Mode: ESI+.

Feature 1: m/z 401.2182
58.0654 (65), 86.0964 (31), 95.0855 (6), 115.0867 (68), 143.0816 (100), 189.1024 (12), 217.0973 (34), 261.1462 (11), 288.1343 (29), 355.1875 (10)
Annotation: Tentatively CC(C)CC1NC(=O)C(C)N(C)C(=O)CNC(=O)C(=Cc2ccccc2)NC1=O or a related isomer (C21H28N4O4, [M+H]+). Estimated probability 0.51. Retention 4.3 min.
Chance of each structure for C21H28N4O4 [M+H]+: CC(C)CC1NC(=O)C(C)N(C)C(=O)CNC(=O)C(=Cc2ccccc2)NC1=O, p=28%; other, p=72%
Peak assignments: 288.1343 C15H18N3O3+; 217.0973 C12H13N2O2+; 189.1024 C11H13N2O+; 143.0816 C6H11N2O2+; 115.0867 C5H11N2O+; 95.0855 C7H11+; 86.0964 C5H12N+; 58.0654 C3H8N+

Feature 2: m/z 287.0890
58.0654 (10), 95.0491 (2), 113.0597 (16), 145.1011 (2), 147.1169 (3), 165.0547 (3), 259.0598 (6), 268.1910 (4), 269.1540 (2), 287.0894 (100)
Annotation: C14H16NaO5+; most likely C14H16O5 as [M+Na]+. No structure assigned. A better scan would help confirm this. Estimated probability 0.76. Retention 4.3 min.
Peak assignments: 287.0894 precursor; 165.0547 C9H9O3+; 147.1169 C11H15+; 145.1011 C11H13+; 113.0597 C6H9O2+; 95.0491 C6H7O+

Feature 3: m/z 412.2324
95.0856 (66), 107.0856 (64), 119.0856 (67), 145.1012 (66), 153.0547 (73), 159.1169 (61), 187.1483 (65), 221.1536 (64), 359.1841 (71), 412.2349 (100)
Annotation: Best ion formula, uncertain: C21H34NO7+. A better scan would help confirm this. Estimated probability 0.88. Retention 4.3 min.
Peak assignments: 412.2349 precursor; 359.1841 C21H27O5+ (loss of 2 H2O + NH3); 221.1536 C14H21O2+; 187.1483 C14H19+; 159.1169 C12H15+; 153.0547 C8H9O3+; 145.1012 C11H13+; 119.0856 C9H11+; 107.0856 C8H11+; 95.0856 C7H11+

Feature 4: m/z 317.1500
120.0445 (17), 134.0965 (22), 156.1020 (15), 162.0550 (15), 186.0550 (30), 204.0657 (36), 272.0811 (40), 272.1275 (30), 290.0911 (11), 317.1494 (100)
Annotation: C17H21N2O4+; most likely C17H20N2O4 as [M+H]+. No structure assigned. Estimated probability 0.78. Retention 4.2 min.
Peak assignments: 317.1494 precursor; 272.1275 C16H18NO3+ (loss of CH3NO); 204.0657 C11H10NO3+; 186.0550 C11H8NO2+; 162.0550 C9H8NO2+; 156.1020 C8H14NO2+; 134.0965 C9H12N+; 120.0445 C7H6NO+

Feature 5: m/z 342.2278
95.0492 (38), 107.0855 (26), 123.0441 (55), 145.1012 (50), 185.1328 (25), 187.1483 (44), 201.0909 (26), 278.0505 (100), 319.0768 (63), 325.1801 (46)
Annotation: C18H32NO5+; most likely C18H28O5 as [M+NH4]+. No structure assigned. A better scan would help confirm this. Estimated probability 0.91. Retention 4.3 min.
Peak assignments: 187.1483 C14H19+; 185.1328 C14H17+; 145.1012 C11H13+; 123.0441 C7H7O2+; 107.0855 C8H11+; 95.0492 C6H7O+

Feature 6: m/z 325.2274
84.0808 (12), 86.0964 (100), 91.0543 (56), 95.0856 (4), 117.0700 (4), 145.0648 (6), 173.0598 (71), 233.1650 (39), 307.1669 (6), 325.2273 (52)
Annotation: Likely Denatonium, CC[N+](CC)(CC(=O)Nc1c(C)cccc1C)Cc1ccccc1 (C21H29N2O, [M]+). Class: Carboxylic acids and derivatives. Estimated probability 0.87. Retention 4.3 min.
Chance of each structure for C21H29N2O [M]+: Denatonium, CC[N+](CC)(CC(=O)Nc1c(C)cccc1C)Cc1ccccc1, p=87%; other, p=13%
Peak assignments: 325.2273 precursor; 233.1650 C14H21N2O+ (loss of C7H8); 145.0648 C10H9O+; 117.0700 C9H9+; 95.0856 C7H11+; 91.0543 C7H7+ benzyl/tropylium; 86.0964 C5H12N+; 84.0808 C5H10N+

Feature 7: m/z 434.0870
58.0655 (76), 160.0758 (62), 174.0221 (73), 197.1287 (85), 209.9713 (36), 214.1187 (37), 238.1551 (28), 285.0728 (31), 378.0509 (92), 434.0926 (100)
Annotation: Low-mass fragments fit 58.0655 C3H8N+. No confident formula. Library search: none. Retention 4.2 min.

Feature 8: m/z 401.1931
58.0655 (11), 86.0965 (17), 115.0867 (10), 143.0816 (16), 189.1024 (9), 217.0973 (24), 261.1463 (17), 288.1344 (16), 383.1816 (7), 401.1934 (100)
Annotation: Precursor loses H2O to 383.1816. Formula candidates: C19H25N6O4+ 0.58. The first would be C19H24N6O4 as [M+H]+. Under C19H25N6O4+: fragments: 383.1816 C19H23N6O3+, 288.1344 C15H18N3O3+, 261.1463 C12H17N6O+, 217.0973 C12H13N2O2+, 189.1024 C11H13N2O+, 143.0816 C6H11N2O2+, 115.0867 C5H11N2O+, 86.0965 C5H12N+, 58.0655 C3H8N+. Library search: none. Retention 4.3 min.

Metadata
Organism or sample type: Alternaria
Mass spectrometer: Q Exactive
Time: 3 weeks
Method: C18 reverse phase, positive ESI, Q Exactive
Extract: ethyl acetate
Material: fungal culture extract
Study: Chemical and Genetic Fungal Diversity
Tags: LCMS, ALTERNARIA
